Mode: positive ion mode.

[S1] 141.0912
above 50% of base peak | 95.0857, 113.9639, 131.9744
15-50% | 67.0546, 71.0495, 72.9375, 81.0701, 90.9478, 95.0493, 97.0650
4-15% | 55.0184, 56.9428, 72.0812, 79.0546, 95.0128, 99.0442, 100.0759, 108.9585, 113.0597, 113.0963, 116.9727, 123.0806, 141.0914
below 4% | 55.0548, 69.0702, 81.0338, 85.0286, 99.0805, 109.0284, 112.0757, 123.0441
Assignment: Composition C8H13O2+; not identified further. Much of the strong signal is not assigned to this ion. RT = 8.5 min

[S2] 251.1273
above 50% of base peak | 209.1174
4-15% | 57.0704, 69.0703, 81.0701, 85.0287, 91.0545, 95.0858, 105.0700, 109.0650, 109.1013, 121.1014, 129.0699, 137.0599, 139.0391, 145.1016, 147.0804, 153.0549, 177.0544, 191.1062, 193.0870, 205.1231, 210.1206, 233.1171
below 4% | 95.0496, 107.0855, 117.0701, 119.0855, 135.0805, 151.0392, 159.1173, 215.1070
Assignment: Reads as magnesium adduct ion (MgC14H17N3+). Estimated probability 0.52. RT = 8.6 min

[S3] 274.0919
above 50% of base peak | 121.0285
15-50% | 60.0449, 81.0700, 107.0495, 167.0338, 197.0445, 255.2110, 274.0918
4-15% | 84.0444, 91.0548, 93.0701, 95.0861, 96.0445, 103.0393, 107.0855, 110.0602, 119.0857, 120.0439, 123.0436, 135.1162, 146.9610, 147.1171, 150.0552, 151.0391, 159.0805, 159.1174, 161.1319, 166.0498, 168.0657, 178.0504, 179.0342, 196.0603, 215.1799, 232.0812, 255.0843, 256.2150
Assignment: Tentatively N-acetylneuraminate, CC(=O)NC1C(O)CC(O)(C(=O)O)OC1C(O)C(O)CO or a related isomer (C11H19NO9, [M+H-2H2O]+). Estimated probability 0.59. RT = 8.7 min.
Ranked candidates: N-acetylneuraminate, CC(=O)NC1C(O)CC(O)(C(=O)O)OC1C(O)C(O)CO as [M+H-2H2O]+, p=0.45 | 5-N-Acetyl-2-deoxy-2,3-didehydro-neuraminic acid, CC(=O)NC1C(O)C=C(C(=O)O)OC1C(O)C(O)CO as [M+H-H2O]+, p=0.26 | Aceneuramic acid, CC(=O)NC(C(O)CC(=O)C(=O)O)C(O)C(O)C(O)CO as [M+H-2H2O]+, p=0.06 | CC(=O)NC1C2CC(O)(OC1C(O)C(O)CO)C(=O)O2 as [M+H-H2O]+, p=0.04 | none of these, p=0.19
Peak formulas, by exact mass: 274.0918: precursor | 232.0812: C9H14NO6+ (C2H2O lost) | 197.0445: C9H9O5+ (C2H7NO2 lost) | 196.0603: C9H10NO4+ (C2H6O3 lost) | 179.0342: C9H7O4+ (C2H9NO3 lost) | 178.0504: C9H8NO3+ (C2H8O4 lost) | 168.0657: C8H10NO3+ | 167.0338: C8H7O4+ | 166.0498: C8H8NO3+ | 151.0391: C8H7O3+ | 150.0552: C8H8NO2+ | 123.0436: C7H7O2+ | 121.0285: C7H5O2+ | 120.0439: C7H6NO+ | 119.0857: C9H11+ | 110.0602: C6H8NO+ | 107.0855: C8H11+ | 107.0495: C7H7O+ | 103.0393: C4H7O3+ | 96.0445: C5H6NO+ | 95.0861: C7H11+ | 93.0701: C7H9+ | 91.0548: C7H7+ | 84.0444: C4H6NO+ | 81.0700: C6H9+ | 60.0449: C2H6NO+

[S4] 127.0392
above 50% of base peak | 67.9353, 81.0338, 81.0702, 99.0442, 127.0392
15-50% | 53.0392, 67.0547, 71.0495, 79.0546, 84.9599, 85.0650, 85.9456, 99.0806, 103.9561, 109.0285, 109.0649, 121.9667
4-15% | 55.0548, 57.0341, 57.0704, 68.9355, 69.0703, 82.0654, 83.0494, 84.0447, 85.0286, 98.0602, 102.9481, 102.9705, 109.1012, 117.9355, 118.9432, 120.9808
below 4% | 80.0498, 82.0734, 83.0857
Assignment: Composition C6H7O3+; not identified further. RT = 8.5 min

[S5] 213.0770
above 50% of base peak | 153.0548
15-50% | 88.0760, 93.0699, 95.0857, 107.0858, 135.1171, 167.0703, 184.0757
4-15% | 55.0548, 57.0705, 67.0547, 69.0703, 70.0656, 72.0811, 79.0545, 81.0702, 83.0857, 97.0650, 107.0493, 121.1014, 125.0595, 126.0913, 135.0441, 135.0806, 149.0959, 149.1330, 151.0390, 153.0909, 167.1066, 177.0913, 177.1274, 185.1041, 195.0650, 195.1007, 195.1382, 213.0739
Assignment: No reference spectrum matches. No confident formula. Low-mass fragments fit 135.0806 C9H11O+, 121.1014 C9H13+, 107.0858 C8H11+, 107.0493 C7H7O+, 97.0650 C6H9O+, 95.0857 C7H11+, 93.0699 C7H9+, 83.0857 C6H11+, 81.0702 C6H9+, 79.0545 C6H7+, 70.0656 C4H8N+, 69.0703 C5H9+, 67.0547 C5H7+, 57.0705 C4H9+. RT = 8.7 min

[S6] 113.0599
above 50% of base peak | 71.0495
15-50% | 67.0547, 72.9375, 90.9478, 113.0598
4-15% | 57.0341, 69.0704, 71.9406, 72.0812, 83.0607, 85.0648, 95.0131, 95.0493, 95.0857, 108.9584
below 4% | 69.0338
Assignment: Ion C6H9O2+, likely [M+H]+ of C6H8O2; structure open. Estimated probability 0.86. RT = 8.6 min.
Peak formulas, by exact mass: 113.0598: precursor | 95.0493: C6H7O+ (H2O lost) | 85.0648: C5H9O+ (CO lost) | 71.0495: C4H7O+ (C2H2O lost) | 69.0704: C5H9+ (CO2 lost) | 67.0547: C5H7+ (CH2O2 lost) | 57.0341: C3H5O+ (C3H4O lost)

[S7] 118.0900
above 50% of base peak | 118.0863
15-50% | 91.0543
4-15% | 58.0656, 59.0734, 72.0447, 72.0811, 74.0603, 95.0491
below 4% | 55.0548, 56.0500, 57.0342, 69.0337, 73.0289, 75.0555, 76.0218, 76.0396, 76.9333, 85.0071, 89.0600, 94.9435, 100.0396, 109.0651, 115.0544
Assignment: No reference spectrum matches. No confident formula. RT = 8.7 min

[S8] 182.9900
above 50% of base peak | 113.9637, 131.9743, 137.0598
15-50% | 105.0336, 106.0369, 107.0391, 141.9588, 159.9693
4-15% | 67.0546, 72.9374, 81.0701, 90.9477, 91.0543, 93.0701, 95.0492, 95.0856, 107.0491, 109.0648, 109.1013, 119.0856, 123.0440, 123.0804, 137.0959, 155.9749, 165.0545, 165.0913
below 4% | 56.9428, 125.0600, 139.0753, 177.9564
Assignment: Likely inorganic or metal-containing ion. This scan alone may not settle the call. Estimated probability 0.78. RT = 8.8 min

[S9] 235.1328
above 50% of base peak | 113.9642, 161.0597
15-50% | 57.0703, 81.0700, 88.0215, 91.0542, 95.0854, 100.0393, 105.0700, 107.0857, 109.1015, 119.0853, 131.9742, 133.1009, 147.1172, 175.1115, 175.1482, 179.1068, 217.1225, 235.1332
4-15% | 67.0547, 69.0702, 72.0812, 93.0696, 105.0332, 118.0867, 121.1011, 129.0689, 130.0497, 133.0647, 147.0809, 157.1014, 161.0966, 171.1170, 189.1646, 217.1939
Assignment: Ion C14H19O3+, likely [M+H]+ of C14H18O3; structure open. Estimated probability 0.82. RT = 8.8 min.
Peak formulas, by exact mass: 235.1332: precursor | 217.1225: C14H17O2+ (H2O lost) | 179.1068: C11H15O2+ (C3H4O lost) | 175.1115: C12H15O+ (C2H4O2 lost) | 171.1170: C13H15+ (CH2O2 + H2O lost) | 161.0966: C11H13O+ (C3H6O2 lost) | 161.0597: C10H9O2+ (C4H10O lost) | 157.1014: C12H13+ (C2H6O3 lost) | 147.1172: C11H15+ (C3H4O3 lost) | 147.0809: C10H11O+ (C4H8O2 lost) | 133.1009: C10H13+ | 133.0647: C9H9O+ | 121.1011: C9H13+ | 119.0853: C9H11+ | 109.1015: C8H13+ | 107.0857: C8H11+ | 105.0700: C8H9+ | 105.0332: C7H5O+ | 95.0854: C7H11+ | 93.0696: C7H9+ | 91.0542: C7H7+ | 81.0700: C6H9+ | 69.0702: C5H9+ | 67.0547: C5H7+ | 57.0703: C4H9+

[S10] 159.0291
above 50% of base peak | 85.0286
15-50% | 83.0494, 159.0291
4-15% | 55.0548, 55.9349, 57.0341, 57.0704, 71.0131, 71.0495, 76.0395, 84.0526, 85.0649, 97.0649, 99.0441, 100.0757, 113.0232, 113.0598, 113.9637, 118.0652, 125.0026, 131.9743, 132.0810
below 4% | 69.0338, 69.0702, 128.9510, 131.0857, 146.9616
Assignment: Best ion formula, uncertain: C6H7O5+. The call may need more than this one scan. Estimated probability 0.83. RT = 8.7 min.
Peak formulas, by exact mass: 159.0291: precursor | 113.0232: C5H5O3+ (CH2O2 lost) | 85.0286: C4H5O2+ (C2H2O3 lost) | 71.0495: C4H7O+ (C2O4 lost) | 71.0131: C3H3O2+ (C3H4O3 lost) | 57.0341: C3H5O+

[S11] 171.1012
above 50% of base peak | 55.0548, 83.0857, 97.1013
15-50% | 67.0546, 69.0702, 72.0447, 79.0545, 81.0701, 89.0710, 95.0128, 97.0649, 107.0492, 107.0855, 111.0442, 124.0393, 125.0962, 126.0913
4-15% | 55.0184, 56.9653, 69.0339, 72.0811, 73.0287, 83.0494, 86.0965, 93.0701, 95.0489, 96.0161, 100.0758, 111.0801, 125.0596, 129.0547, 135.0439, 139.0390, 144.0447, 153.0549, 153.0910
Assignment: Composition C9H15O3+; not identified further. Estimated probability 1.00. RT = 8.7 min.
Ranked candidates: Azelaic acid, O=C(O)CCCCCCCC(=O)O as [M+H-H2O]+, p=0.23 | 3-pentan-3-yloxolane-2,5-dione, CCC(CC)C1CC(=O)OC1=O as [M+H]+, p=0.04 | none of these, p=0.73
Peak formulas, by exact mass: 153.0910: C9H13O2+ (H2O lost) | 129.0547: C6H9O3+ (C3H6 lost) | 125.0962: C8H13O+ (CH2O2 lost) | 125.0596: C7H9O2+ (C2H6O lost) | 111.0801: C7H11O+ (C2H4O2 lost) | 111.0442: C6H7O2+ (C3H8O lost) | 107.0855: C8H11+ (CH2O2 + H2O lost) | 107.0492: C7H7O+ (C2H8O2 lost) | 97.1013: C7H13+ (C2H2O3 lost) | 97.0649: C6H9O+ (C3H6O2 lost) | 95.0489: C6H7O+ (C3H8O2 lost) | 93.0701: C7H9+ (C2H6O3 lost) | 83.0857: C6H11+ (C3H4O3 lost) | 83.0494: C5H7O+ (C4H8O2 lost) | 81.0701: C6H9+ (C3H6O3 lost) | 79.0545: C6H7+ (C3H8O3 lost) | 73.0287: C3H5O2+ (C6H10O lost) | 69.0702: C5H9+ | 69.0339: C4H5O+ | 67.0546: C5H7+ | 55.0548: C4H7+ | 55.0184: C3H3O+

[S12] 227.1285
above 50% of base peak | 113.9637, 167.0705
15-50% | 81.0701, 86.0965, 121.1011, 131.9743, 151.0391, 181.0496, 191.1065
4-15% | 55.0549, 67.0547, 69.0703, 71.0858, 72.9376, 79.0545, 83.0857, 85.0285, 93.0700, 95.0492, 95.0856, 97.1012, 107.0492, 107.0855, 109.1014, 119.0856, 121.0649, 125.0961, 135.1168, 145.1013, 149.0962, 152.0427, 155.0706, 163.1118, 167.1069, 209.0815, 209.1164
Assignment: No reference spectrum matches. No confident formula. Mass differences fit 2 H2O to 191.1065, CH2O2 + H2O to 163.1118, C6H10O4 to 81.0701. Low-mass fragments fit 155.0706 C8H11O3+, 135.1168 C10H15+, 121.1011 C9H13+, 119.0856 C9H11+, 109.1014 C8H13+, 107.0855 C8H11+, 97.1012 C7H13+, 95.0856 C7H11+, 93.0700 C7H9+, 86.0965 C5H12N+, 85.0285 C4H5O2+, 83.0857 C6H11+, 81.0701 C6H9+, 79.0545 C6H7+, 71.0858 C5H11+, 69.0703 C5H9+, 67.0547 C5H7+, 55.0549 C4H7+. RT = 8.7 min

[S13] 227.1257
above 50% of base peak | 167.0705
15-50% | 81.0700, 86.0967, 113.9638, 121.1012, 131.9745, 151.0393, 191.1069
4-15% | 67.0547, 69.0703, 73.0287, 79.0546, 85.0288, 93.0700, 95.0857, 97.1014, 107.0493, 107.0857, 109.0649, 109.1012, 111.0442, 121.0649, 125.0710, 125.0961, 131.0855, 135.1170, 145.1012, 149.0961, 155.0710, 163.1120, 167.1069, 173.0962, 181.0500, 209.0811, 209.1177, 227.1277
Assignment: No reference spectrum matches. No confident formula. Low-mass fragments fit 155.0710 C8H11O3+, 97.1014 C7H13+, 86.0967 C5H12N+, 73.0287 C3H5O2+, 69.0703 C5H9+. RT = 8.6 min

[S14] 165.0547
above 50% of base peak | 147.0441
15-50% | 91.0543, 119.0492, 123.0441, 138.0549
4-15% | 67.0546, 81.0699, 93.0700, 95.0492, 95.0855, 105.0333, 105.0700, 109.1012, 119.0856, 120.0809, 136.0756, 137.0597, 137.0961, 142.9670, 146.0600, 147.0803, 148.0484, 165.0546
below 4% | 79.0545, 109.0647, 122.0268, 122.0600, 149.0475
Assignment: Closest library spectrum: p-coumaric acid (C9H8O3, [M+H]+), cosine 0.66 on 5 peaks; too weak to name it. Ranked ion formulas (unconfirmed): C9H9O3+, score 0.94. The first would be C9H8O3 as [M+H]+. If C9H9O3+: fragment formulas: 147.0441 C9H7O2+, 137.0597 C8H9O2+, 123.0441 C7H7O2+, 119.0492 C8H7O+, 105.0333 C7H5O+, 95.0492 C6H7O+, 93.0700 C7H9+, 91.0543 C7H7+, 81.0699 C6H9+, 67.0546 C5H7+. Mass differences fit H2O to 147.0441, C2H2O to 123.0441, CH2O2 to 119.0492, C2H2O3 to 91.0543. RT = 8.6 min

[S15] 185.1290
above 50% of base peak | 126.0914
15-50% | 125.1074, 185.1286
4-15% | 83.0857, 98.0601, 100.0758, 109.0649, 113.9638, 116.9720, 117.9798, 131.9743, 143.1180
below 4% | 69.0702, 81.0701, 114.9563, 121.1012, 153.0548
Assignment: Ion C9H17N2O2+, likely [M+H]+ of C9H16N2O2; structure open. Estimated probability 0.81. RT = 8.8 min.
Ranked candidates for C9H16N2O2 [M+H]+: N-[3-(2-oxopyrrolidin-1-yl)propyl]acetamide, CC(=O)NCCCN1CCCC1=O, p=0.24 | none of these, p=0.76
Peak formulas, by exact mass: 185.1286: precursor | 143.1180: C7H15N2O+ (C2H2O lost) | 126.0914: C7H12NO+ (C2H5NO lost) | 125.1074: C7H13N2+ (C2H4O2 lost) | 109.0649: C7H9O+ (C2H8N2O lost) | 100.0758: C5H10NO+ (C4H7NO lost) | 98.0601: C5H8NO+ (C4H9NO lost) | 83.0857: C6H11+

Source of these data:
Organism or sample type: Homo sapiens
MS platform: Q Exactive
Study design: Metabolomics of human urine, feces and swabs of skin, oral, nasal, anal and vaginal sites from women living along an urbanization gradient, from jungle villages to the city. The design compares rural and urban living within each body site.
Clinical group: healthy
Extract: methanol
Method: C18 positive ESI, Q Exactive
Material: urine
Project: Amerindians UrbanizationGradient
